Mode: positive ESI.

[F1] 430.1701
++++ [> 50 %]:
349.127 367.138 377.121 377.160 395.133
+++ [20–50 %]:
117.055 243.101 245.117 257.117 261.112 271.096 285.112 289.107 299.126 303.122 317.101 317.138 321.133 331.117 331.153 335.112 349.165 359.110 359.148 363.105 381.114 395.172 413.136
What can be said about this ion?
Small ions: 117.055 C5H9O3+. Retention 4.6 min.

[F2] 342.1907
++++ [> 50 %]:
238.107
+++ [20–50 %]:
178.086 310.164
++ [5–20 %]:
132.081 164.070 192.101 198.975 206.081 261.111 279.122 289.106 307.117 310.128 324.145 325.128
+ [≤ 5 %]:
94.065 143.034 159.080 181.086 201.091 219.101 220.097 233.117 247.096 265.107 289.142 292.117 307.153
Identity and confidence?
Small ions: 132.081 C9H10N+. Retention 4.4 min.

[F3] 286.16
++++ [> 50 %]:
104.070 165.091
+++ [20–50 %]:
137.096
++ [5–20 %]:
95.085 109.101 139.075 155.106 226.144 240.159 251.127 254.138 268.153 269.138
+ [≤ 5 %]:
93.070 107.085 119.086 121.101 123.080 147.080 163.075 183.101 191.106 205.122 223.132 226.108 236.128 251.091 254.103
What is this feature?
Small ions: 137.096 C9H13O+, 109.101 C8H13+, 104.070 C4H10NO2+, 95.085 C7H11+. Retention 5.6 min.

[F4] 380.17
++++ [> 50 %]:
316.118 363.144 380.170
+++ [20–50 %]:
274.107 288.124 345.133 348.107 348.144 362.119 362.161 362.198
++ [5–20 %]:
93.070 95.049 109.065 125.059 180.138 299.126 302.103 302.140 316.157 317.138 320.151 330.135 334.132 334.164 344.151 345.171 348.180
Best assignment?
Small ions: 125.059 C7H9O2+, 109.065 C7H9O+, 95.049 C6H7O+, 93.070 C7H9+. Retention 4.6 min.

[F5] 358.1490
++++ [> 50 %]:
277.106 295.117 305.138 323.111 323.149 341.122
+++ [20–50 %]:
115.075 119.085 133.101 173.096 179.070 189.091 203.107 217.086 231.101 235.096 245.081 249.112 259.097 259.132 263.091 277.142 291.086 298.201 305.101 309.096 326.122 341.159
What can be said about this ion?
Small ions: 119.085 C9H11+, 115.075 C6H11O2+. Retention 4.6 min.

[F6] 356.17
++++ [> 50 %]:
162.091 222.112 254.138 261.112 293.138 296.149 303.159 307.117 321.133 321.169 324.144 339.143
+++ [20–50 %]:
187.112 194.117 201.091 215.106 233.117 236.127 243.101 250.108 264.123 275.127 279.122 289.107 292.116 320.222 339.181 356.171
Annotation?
Unassigned. Retention 6.2 min.

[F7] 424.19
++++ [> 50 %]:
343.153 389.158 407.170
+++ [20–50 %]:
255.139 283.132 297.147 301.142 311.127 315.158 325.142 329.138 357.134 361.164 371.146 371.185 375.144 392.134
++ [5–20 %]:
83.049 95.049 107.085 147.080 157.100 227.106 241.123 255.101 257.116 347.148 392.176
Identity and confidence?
Small ions: 157.100 C12H13+, 107.085 C8H11+, 95.049 C6H7O+, 83.049 C5H7O+. Retention 5.9 min.

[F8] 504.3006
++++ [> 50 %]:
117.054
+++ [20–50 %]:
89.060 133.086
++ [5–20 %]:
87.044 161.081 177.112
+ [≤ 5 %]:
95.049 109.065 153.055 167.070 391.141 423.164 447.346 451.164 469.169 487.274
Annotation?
Small ions: 161.081 C7H13O4+, 117.054 C5H9O3+, 89.060 C4H9O2+, 87.044 C4H7O2+. Commonly read as 89.060 (polyethylene glycol unit), though other structures fit. Retention 4.7 min.

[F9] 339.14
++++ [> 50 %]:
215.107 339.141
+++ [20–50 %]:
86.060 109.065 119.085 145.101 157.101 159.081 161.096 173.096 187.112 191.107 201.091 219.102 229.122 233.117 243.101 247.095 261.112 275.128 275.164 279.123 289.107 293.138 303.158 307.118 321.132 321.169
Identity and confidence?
Likely calcium adduct ion: CaC17H28O2Cl+. Retention 6.0 min.

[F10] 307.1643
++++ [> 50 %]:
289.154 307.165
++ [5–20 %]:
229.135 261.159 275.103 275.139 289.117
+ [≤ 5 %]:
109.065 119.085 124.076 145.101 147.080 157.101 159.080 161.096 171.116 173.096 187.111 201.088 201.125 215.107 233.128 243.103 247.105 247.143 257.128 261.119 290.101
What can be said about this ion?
Not annotated. Retention 4.1 min.

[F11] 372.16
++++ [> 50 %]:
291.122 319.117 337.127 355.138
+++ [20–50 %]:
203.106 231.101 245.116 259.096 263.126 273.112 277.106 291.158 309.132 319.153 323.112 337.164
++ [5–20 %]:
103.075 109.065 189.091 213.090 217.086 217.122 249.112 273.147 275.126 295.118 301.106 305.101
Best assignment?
Likely calcium adduct ion: CaC12H32N2O6S+. Retention 4.7 min.

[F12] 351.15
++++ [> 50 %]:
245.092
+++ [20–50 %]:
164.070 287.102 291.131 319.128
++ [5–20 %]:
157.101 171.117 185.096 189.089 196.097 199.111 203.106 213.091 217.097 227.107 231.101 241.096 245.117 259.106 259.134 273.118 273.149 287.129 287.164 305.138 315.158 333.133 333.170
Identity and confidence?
Reads as metal adduct ion. Retention 6.1 min.

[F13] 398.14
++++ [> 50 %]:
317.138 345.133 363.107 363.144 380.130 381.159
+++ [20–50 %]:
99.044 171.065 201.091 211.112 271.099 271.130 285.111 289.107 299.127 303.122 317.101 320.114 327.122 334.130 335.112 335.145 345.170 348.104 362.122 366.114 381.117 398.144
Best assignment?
Small ions: 99.044 C5H7O2+. Retention 4.0 min.

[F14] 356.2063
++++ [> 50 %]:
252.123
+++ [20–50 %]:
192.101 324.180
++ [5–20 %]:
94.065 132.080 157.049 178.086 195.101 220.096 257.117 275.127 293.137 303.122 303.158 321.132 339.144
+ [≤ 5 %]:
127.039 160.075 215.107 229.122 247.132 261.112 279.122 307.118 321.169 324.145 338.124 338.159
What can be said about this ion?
Small ions: 157.049 C7H9O4+, 132.080 C9H10N+, 94.065 C6H8N+. Retention 4.8 min.

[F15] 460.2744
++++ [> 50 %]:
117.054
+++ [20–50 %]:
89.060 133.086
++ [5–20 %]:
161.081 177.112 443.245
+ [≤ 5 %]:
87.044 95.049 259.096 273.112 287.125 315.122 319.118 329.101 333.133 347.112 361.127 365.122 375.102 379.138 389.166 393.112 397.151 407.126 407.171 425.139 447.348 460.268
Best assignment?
Small ions: 161.081 C7H13O4+, 117.054 C5H9O3+, 89.060 C4H9O2+. Commonly read as 89.060 (polyethylene glycol unit), though other structures fit. Retention 4.5 min.

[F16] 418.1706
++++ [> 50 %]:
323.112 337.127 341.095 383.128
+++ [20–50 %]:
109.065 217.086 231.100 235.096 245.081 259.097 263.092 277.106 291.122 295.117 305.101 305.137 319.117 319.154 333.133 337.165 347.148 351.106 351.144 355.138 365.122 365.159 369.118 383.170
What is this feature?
Small ions: 109.065 C7H9O+. Retention 4.9 min.

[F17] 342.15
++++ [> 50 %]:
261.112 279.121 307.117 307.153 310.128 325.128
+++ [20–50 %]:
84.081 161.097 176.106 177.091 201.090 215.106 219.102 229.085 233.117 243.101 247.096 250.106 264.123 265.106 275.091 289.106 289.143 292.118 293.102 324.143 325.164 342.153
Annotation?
Likely calcium adduct ion: CaC16H29NO2Cl+. Retention 4.8 min.

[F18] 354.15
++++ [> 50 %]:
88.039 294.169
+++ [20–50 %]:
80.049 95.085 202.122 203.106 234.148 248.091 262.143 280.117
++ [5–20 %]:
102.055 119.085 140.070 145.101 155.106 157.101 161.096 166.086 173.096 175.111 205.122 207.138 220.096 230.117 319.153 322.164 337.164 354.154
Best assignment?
Likely calcium adduct ion: CaC12H30N2O5S+. Retention 5.7 min.

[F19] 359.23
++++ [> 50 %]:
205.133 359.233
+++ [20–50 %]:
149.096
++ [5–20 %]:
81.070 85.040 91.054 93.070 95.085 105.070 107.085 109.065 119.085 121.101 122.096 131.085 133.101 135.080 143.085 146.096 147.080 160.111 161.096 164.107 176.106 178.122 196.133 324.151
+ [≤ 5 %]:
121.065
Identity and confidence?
Small ions: 164.107 C10H14NO+, 160.111 C11H14N+, 149.096 C10H13O+, 146.096 C10H12N+, 143.085 C11H11+, 135.080 C9H11O+, 131.085 C10H11+, 122.096 C8H12N+, 121.101 C9H13+, 121.065 C8H9O+, 119.085 C9H11+, 109.065 C7H9O+, 107.085 C8H11+, 105.070 C8H9+, 95.085 C7H11+, 93.070 C7H9+, 91.054 C7H7+, 85.040 C3H5N2O+, 81.070 C6H9+. Retention 5.5 min.
